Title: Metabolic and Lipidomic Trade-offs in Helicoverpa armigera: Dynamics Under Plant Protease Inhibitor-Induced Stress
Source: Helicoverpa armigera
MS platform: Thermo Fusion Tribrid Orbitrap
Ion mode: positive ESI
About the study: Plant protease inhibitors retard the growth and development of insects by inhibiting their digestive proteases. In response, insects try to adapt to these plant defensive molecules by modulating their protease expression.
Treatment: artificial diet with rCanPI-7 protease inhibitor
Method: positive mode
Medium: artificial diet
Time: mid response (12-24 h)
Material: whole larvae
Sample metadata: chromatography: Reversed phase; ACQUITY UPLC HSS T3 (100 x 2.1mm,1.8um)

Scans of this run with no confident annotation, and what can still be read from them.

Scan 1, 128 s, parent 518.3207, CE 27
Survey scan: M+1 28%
(518.321,5) [C26H49NO7P+ (precursor)]
(500.310,4) [C26H47NO6P+]
(184.072,100) [C5H15NO4P+]
(104.106,18) [C5H14NO+]
(86.096,3)
Result: Likely formula C26H48NO7P ([M+H]+, ion C26H49NO7P+). Class: Glycerophospholipids.

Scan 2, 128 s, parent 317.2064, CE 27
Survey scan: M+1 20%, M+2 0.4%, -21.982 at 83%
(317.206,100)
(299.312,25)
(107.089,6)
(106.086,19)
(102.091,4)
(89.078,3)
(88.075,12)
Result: Tentative composition C18H30NaO3+. This ion alone may not settle the call.

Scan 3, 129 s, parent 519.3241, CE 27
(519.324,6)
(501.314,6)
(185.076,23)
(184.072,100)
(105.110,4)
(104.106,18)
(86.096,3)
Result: A weak lead: LPC 18:3, C26H48NO7P, [M+H]+. The selected precursor is its M+1 isotope peak.

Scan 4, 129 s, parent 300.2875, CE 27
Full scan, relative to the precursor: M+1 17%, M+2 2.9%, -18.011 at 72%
(300.287,22) [C18H38NO2+ (precursor)]
(282.277,100) [C18H36NO+]
(240.267,2)
(100.075,9) [C5H10NO+]
(86.060,4)
Result: A weak lead: SPB 18:1;O2, C18H37NO2, [M+H]+.

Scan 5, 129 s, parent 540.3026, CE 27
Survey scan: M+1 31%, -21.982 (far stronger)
(540.302,15) [C26H48NNaO7P+ (precursor)]
(481.229,100) [C23H39NaO7P+]
(357.238,11)
(335.256,26)
(146.981,61) [C2H5NaO4P+]
(104.106,51) [C5H14NO+]
(86.096,15) [C5H12N+]
Result: Likely formula C26H48NO7P ([M+Na]+, ion C26H48NNaO7P+). Class: Glycerophospholipids. This scan alone may not settle the call.

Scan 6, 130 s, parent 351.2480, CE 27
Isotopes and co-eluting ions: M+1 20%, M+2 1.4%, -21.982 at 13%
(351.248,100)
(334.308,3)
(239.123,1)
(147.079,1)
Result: Tentative composition C19H36NaO4+. This ion alone may not settle the call.

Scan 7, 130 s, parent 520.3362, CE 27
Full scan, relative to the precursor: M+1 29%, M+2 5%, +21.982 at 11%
(184.072,100) [C5H15NO4P+]
(86.096,2)
Result: A weak lead: LPC 18:2, C26H50NO7P, [M+H]+.

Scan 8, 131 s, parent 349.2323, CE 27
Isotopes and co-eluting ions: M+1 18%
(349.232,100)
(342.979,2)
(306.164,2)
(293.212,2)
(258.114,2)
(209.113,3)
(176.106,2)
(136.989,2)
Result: Tentative composition C19H34NaO4+. This scan alone may not settle the call.

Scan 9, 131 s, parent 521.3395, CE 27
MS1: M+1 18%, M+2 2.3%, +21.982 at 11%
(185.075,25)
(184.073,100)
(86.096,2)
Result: Probably LPC 18:2, C26H50NO7P, as [M+H]+. The selected precursor is its M+1 isotope peak.

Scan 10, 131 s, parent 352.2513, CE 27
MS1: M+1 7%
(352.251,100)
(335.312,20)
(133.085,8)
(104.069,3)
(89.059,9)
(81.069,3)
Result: Small ions: 104.069 C4H10NO2+, 89.059 C4H9O2+, 81.069 C6H9+. Often a marker: 89.059 (polyethylene glycol unit); isomers are possible. Formula: undetermined. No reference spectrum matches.

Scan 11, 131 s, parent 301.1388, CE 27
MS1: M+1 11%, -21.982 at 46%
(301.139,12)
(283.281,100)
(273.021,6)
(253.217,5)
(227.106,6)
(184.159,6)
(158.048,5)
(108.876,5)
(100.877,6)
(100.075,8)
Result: Tentative composition C16H22NaO4+. This ion alone may not settle the call. Much of the strong signal is not assigned to this ion.

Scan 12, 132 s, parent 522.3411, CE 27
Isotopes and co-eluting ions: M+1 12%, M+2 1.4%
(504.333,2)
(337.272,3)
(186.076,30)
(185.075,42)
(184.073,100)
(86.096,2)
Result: A weak lead: LPC 18:2, C26H50NO7P, [M+H]+. The selected precursor is its M+2 isotope peak.

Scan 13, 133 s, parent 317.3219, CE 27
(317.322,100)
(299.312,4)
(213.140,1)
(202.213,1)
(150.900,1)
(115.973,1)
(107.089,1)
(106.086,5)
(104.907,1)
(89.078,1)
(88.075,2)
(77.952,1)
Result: Ion formula C19H42NO2+; adduct and structure open. The selected precursor is its M+1 isotope peak.

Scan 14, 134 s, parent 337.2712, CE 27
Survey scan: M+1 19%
(337.271,97) [C21H37O3+ (precursor)]
(147.116,17) [C11H15+]
(135.116,16) [C10H15+]
(133.100,24) [C10H13+]
(123.116,25) [C9H15+]
(121.100,23) [C9H13+]
(119.085,19) [C9H11+]
(109.101,52) [C8H13+]
(107.085,26) [C8H11+]
(97.101,26) [C7H13+]
(95.085,100) [C7H11+]
(93.069,34) [C7H9+]
(83.085,43) [C6H11+]
(81.069,97) [C6H9+]
Result: A weak lead: MG 18:2, C21H38O4, [M+H-H2O]+.

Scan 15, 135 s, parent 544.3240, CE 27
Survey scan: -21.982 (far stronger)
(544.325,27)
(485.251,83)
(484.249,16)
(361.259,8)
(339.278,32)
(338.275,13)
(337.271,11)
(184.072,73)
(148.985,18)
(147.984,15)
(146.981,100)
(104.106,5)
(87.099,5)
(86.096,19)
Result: Mass differences fit C3H9N to 485.251. Small ions: 104.106 C5H14NO+, 86.096 C5H12N+. Formula: undetermined. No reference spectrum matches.
